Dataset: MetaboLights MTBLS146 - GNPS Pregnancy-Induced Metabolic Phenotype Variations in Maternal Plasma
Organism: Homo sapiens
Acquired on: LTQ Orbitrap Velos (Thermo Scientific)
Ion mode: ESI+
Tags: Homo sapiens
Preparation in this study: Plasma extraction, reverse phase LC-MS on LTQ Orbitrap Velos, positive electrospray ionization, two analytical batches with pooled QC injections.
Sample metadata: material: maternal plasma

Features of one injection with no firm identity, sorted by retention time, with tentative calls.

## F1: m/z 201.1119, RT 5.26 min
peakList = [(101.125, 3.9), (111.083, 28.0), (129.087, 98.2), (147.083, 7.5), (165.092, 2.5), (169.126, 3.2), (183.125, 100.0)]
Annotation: Ion formula probably C10H17O4+. A better scan would help confirm this. Some main peaks are unassigned, so the spectrum may be mixed.

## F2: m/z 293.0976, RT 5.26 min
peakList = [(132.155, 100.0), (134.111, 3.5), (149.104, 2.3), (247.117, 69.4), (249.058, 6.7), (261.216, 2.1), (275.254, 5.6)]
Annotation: Ion formula probably C10H17N2O8+. This ion alone may not settle the call. Some main peaks are unassigned, so the spectrum may be mixed.

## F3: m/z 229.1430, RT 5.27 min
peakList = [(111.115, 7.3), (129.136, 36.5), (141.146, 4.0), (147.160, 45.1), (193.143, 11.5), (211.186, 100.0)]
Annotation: Ion formula probably C12H21O4+. A better scan would help confirm this. Some main peaks are unassigned, so the spectrum may be mixed.

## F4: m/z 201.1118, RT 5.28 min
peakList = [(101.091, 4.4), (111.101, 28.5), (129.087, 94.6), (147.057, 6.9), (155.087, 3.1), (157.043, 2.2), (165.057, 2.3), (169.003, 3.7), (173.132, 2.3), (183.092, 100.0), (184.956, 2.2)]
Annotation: Ion formula probably C10H17O4+. A better scan would help confirm this. Some main peaks are unassigned, so the spectrum may be mixed.

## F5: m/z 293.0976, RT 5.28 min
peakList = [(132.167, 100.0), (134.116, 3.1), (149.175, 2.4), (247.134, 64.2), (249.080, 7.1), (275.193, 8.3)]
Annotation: Ion formula probably C10H17N2O8+. This ion alone may not settle the call. Some main peaks are unassigned, so the spectrum may be mixed.

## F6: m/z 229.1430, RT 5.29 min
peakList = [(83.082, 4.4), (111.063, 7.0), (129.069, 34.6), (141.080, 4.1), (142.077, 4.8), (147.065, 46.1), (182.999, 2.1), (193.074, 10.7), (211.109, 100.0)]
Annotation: Composition C12H21O4+; not identified further. A better scan would help confirm this. Some main peaks are unassigned, so the spectrum may be mixed.

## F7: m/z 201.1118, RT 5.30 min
peakList = [(101.102, 3.8), (111.061, 28.1), (129.055, 95.6, "C6H9O3+ (C4H8O lost)"), (147.082, 6.9, "C10H11O+ (3 H2O lost)"), (153.153, 2.7), (155.000, 2.4), (157.062, 2.0), (165.100, 2.8), (169.006, 3.4), (173.040, 2.0), (183.103, 100.0, "C10H15O3+ (H2O lost)")]
Annotation: Ion formula probably C10H17O4+. A better scan would help confirm this.

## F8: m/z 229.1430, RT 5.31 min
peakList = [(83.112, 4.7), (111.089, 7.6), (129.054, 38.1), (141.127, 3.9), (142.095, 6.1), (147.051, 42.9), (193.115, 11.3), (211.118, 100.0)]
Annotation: Ion formula probably C12H21O4+. A better scan would help confirm this. Some main peaks are unassigned, so the spectrum may be mixed.

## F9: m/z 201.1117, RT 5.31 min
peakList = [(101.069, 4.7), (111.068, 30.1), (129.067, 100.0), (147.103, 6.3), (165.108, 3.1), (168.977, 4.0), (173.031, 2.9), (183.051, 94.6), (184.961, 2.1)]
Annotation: Ion formula probably C10H17O4+. A better scan would help confirm this. Some main peaks are unassigned, so the spectrum may be mixed.

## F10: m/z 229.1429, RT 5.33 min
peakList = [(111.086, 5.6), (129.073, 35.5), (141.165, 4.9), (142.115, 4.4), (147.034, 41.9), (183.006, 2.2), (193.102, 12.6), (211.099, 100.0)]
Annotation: Composition C12H21O4+; not identified further. A better scan would help confirm this. Some main peaks are unassigned, so the spectrum may be mixed.

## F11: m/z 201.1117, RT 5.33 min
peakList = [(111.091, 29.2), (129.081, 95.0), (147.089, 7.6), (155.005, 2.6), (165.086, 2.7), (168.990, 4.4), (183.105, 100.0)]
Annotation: Ion formula probably C10H17O4+. A better scan would help confirm this. Some main peaks are unassigned, so the spectrum may be mixed.

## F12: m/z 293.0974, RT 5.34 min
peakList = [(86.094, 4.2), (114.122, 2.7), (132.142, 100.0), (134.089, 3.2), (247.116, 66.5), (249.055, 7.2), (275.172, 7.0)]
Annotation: Ion formula probably C10H17N2O8+. This ion alone may not settle the call. Some main peaks are unassigned, so the spectrum may be mixed.

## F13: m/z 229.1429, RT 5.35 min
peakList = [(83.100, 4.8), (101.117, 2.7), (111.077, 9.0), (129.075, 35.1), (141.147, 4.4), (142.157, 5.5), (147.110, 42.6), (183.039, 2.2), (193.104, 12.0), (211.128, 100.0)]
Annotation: Ion formula probably C12H21O4+. A better scan would help confirm this. Some main peaks are unassigned, so the spectrum may be mixed.

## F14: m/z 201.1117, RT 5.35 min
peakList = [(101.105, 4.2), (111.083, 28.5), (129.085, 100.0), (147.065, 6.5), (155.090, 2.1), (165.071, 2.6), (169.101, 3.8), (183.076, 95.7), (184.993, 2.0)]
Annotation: Ion formula probably C10H17O4+. A better scan would help confirm this. Some main peaks are unassigned, so the spectrum may be mixed.

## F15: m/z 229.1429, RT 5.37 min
peakList = [(101.120, 3.0), (111.098, 7.1), (129.089, 35.7), (141.119, 4.3), (142.114, 5.7), (147.051, 42.0), (183.058, 2.2), (193.105, 10.5), (211.132, 100.0, "C12H19O3+ (H2O lost)")]
Annotation: Ion formula probably C12H21O4+. A better scan would help confirm this.

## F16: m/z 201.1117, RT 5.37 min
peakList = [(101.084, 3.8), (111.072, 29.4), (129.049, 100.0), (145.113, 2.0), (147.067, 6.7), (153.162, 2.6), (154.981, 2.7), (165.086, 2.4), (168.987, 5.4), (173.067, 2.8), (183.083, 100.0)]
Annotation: Ion formula probably C10H17O4+. A better scan would help confirm this. Some main peaks are unassigned, so the spectrum may be mixed.

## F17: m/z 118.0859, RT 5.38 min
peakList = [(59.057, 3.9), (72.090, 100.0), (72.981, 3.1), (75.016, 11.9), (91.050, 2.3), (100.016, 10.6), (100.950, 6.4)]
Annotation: Ion formula probably C5H12NO2+. Some main peaks are unassigned, so the spectrum may be mixed.

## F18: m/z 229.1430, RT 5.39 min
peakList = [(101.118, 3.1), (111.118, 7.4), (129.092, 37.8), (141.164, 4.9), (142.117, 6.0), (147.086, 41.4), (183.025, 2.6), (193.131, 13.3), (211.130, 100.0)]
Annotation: Ion formula probably C12H21O4+.

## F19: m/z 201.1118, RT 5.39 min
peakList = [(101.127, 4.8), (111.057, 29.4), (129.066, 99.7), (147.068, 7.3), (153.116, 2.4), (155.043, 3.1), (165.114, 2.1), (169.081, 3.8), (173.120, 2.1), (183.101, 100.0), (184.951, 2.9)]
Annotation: Ion formula probably C10H17O4+. A better scan would help confirm this. Some main peaks are unassigned, so the spectrum may be mixed.

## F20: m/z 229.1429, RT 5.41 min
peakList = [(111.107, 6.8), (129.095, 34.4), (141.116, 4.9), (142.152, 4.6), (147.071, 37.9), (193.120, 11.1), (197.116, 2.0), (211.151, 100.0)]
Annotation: Ion formula probably C12H21O4+. A better scan would help confirm this. Some main peaks are unassigned, so the spectrum may be mixed.

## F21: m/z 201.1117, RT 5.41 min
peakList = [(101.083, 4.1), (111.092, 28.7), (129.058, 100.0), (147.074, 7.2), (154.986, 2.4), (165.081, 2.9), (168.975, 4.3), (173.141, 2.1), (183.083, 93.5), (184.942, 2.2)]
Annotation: Ion formula probably C10H17O4+. A better scan would help confirm this. Some main peaks are unassigned, so the spectrum may be mixed.

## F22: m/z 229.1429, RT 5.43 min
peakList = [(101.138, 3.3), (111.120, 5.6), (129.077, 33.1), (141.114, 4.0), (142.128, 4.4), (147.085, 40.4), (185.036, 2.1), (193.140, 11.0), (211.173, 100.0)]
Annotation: Composition C12H21O4+; not identified further. A better scan would help confirm this. Some main peaks are unassigned, so the spectrum may be mixed.

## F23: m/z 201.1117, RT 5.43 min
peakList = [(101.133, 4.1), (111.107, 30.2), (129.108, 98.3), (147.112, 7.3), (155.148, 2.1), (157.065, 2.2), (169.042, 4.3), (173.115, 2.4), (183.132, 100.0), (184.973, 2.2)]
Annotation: Ion formula probably C10H17O4+. A better scan would help confirm this. Some main peaks are unassigned, so the spectrum may be mixed.

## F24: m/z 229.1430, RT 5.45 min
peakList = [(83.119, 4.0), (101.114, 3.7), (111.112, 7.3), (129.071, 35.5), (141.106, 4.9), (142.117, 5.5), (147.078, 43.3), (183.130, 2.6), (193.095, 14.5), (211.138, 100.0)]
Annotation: Ion formula probably C12H21O4+. A better scan would help confirm this. Some main peaks are unassigned, so the spectrum may be mixed.

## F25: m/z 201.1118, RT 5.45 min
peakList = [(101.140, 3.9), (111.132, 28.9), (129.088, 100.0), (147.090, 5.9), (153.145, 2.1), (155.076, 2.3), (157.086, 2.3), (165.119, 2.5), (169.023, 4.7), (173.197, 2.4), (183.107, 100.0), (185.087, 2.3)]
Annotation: Ion formula probably C10H17O4+. A better scan would help confirm this. Some main peaks are unassigned, so the spectrum may be mixed.
